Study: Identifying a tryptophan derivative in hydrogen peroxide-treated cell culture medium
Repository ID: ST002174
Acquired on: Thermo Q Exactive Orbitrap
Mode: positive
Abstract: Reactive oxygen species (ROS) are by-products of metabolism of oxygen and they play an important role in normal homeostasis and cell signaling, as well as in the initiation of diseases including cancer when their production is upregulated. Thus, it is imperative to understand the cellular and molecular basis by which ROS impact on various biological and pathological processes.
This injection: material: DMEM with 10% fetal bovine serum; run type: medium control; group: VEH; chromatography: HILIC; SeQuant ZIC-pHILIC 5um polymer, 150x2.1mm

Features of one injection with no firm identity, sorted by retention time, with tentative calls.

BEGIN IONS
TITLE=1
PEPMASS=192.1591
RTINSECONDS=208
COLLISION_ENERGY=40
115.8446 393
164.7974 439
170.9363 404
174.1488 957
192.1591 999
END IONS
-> Precursor loses H2O to 174.1488. C9H22NO3+; most likely C9H21NO3 as [M+H]+. No structure assigned.

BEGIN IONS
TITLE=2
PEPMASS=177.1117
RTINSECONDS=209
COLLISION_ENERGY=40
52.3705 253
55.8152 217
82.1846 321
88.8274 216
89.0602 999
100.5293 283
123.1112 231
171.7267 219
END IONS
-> Composition C8H17O4+; not identified further. This scan alone may not settle the call. Some main peaks are unassigned, so the spectrum may be mixed.

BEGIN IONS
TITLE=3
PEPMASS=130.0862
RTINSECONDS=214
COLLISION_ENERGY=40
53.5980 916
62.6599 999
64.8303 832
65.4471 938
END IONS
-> Composition C6H12NO2+; not identified further. This scan alone may not settle the call. Some main peaks are unassigned, so the spectrum may be mixed.

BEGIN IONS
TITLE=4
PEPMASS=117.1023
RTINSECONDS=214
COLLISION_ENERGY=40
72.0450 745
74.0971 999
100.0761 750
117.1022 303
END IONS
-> Precursor loses NH3 to 100.0761, HNCO to 74.0971, C2H7N to 72.0450. Peaks explained: 100.0761 C5H10NO+, 74.0971 C4H12N+. Likely 1,1-diethylurea, CCN(CC)C(N)=O (C5H12N2O, [M+H]+). Class: Organic carbonic acids and derivatives. (p = 0.75).
Possible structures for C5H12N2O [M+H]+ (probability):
- 1,1-diethylurea, CCN(CC)C(N)=O, p=0.75
- not listed, p=0.25

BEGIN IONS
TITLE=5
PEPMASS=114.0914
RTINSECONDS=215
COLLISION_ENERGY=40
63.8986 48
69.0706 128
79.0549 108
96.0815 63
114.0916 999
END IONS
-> Precursor loses H2O to 96.0815, H2O + NH3 to 79.0549, CH3NO to 69.0706. Tentatively Caprolactam, OC1=NCCCCC1 (C6H11NO, [M+H]+). (p = 0.58).
Possible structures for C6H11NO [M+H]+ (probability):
- Caprolactam, OC1=NCCCCC1, p=0.58
- not listed, p=0.42

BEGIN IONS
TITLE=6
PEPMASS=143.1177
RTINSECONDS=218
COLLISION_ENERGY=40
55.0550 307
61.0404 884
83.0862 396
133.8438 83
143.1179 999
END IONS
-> Assigned ions: 83.0862 C6H11+, 55.0550 C4H7+. C7H15N2O+; most likely C7H14N2O as [M+H]+. No structure assigned. (p = 0.88).
Possible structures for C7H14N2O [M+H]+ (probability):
- cyclohexylurea, NC(=O)NC1CCCCC1, p=0.23
- N-cyclohexyl-N-methylnitrous amide, CN(N=O)C1CCCCC1, p=0.05
- N-(cyclohexylamino)formamide, O=CNNC1CCCCC1, p=0.03
- not listed, p=0.69

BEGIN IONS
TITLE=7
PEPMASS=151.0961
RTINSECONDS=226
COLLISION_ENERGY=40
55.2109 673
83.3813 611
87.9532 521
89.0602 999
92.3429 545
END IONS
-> Composition C6H15O4+; not identified further. This scan alone may not settle the call. Some main peaks are unassigned, so the spectrum may be mixed.

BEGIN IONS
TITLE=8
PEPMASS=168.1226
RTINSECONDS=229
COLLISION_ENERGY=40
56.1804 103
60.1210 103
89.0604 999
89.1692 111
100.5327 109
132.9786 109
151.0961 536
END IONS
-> Precursor loses NH3 to 151.0961. Composition C6H18NO4+; not identified further. This scan alone may not settle the call. (p = 0.98).
Possible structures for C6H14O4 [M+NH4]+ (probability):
- Triethylene glycol, OCCOCCOCCO, p=0.19
- not listed, p=0.81

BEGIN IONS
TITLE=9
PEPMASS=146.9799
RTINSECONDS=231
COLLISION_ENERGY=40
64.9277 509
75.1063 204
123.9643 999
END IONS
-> Reads as inorganic or metal-containing ion. This scan alone may not settle the call. (p = 0.78)

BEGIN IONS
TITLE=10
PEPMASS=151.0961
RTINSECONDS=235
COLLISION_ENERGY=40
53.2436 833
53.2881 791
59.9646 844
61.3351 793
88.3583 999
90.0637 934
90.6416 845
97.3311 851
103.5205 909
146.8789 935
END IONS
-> Composition C6H15O4+; not identified further. Some main peaks are unassigned, so the spectrum may be mixed.

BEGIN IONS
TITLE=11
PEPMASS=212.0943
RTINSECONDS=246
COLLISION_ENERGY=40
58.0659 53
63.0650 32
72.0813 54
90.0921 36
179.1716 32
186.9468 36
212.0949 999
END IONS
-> Assigned ions: 90.0921 C4H12NO+, 72.0813 C4H10N+, 58.0659 C3H8N+. Tentatively C[N+](C)(CCO)CCCS(=O)(=O)[O-] (C7H17NO4S, [M+H]+). (p = 0.59).
Possible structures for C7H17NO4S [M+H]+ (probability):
- C[N+](C)(CCO)CCCS(=O)(=O)[O-], p=0.59
- not listed, p=0.41

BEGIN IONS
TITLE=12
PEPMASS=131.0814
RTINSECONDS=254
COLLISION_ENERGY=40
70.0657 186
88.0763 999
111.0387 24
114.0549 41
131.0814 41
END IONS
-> Precursor loses HNCO to 88.0763. Main product ions: 114.0549 C5H8NO2+, 88.0763 C4H10NO+, 70.0657 C4H8N+. Likely morpholine-4-carboxamide, NC(=O)N1CCOCC1 (C5H10N2O2, [M+H]+). (p = 0.72).
Possible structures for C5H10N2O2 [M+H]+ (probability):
- morpholine-4-carboxamide, NC(=O)N1CCOCC1, p=0.72
- not listed, p=0.28

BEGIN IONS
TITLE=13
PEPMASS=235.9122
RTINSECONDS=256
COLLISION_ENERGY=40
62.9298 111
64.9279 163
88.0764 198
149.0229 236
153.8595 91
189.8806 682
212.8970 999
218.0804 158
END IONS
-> Reads as inorganic or metal-containing ion. (p = 0.80)

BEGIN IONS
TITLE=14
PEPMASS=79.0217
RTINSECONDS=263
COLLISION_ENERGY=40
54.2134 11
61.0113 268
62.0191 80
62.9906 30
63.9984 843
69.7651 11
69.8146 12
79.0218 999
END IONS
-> Precursor loses H2O to 61.0113. Best ion formula, uncertain: C2H7OS+. (p = 0.90).
Possible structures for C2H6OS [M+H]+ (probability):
- Dimethyl sulfoxide, C[S+](C)[O-], p=0.41
- 2-Mercaptoethanol, OCCS, p=0.04
- not listed, p=0.55

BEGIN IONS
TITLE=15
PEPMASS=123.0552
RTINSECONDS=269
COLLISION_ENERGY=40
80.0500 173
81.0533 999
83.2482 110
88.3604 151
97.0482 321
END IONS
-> Precursor loses HNCO to 80.0500. Best ion formula, uncertain: C6H7N2O+. Some main peaks are unassigned, so the spectrum may be mixed.

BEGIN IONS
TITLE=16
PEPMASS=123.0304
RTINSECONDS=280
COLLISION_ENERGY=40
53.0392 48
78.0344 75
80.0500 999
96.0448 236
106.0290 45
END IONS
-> Unassigned. The spectrum may be mixed.

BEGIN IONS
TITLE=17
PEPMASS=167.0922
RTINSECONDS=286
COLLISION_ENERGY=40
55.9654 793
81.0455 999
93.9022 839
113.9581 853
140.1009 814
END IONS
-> Best ion formula, uncertain: C7H11N4O+. This ion alone may not settle the call. Some main peaks are unassigned, so the spectrum may be mixed.

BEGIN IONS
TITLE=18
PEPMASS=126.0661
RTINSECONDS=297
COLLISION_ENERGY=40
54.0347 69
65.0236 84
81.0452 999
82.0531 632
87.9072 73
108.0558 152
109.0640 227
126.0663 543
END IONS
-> Precursor loses H2O to 108.0558, CH3NO to 81.0452. Tentatively (NE)-N-[2-(1H-imidazol-5-yl)ethylidene]hydroxylamine, ON=CCc1cnc[nH]1 (C5H7N3O, [M+H]+). (p = 0.56).
Possible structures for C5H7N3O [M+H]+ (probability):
- (NE)-N-[2-(1H-imidazol-5-yl)ethylidene]hydroxylamine, ON=CCc1cnc[nH]1, p=0.56
- not listed, p=0.44

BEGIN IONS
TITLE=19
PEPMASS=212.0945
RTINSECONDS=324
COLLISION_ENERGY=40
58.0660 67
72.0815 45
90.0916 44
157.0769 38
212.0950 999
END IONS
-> Best ion formula, uncertain: C7H18NO4S+. (p = 0.62).
Possible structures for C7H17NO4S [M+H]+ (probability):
- C[N+](C)(CCO)CCCS(=O)(=O)[O-], p=0.26
- not listed, p=0.74
